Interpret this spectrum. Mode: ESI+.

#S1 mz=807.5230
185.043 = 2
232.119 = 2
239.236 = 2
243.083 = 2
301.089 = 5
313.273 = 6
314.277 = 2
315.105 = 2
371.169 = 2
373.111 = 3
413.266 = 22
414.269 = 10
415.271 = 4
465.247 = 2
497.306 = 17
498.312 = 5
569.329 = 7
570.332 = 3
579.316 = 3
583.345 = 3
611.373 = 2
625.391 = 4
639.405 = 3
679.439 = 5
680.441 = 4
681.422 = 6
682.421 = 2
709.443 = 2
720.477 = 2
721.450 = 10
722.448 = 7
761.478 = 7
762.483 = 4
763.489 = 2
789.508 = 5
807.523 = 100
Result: Losses from the precursor: H2O to 789.508, C2H6O to 761.478. Retention 595 s.

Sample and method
Species: Cyanobacteria
MS platform: maXis
Dataset: Cyanobacteria Plate 32 33 34
Repository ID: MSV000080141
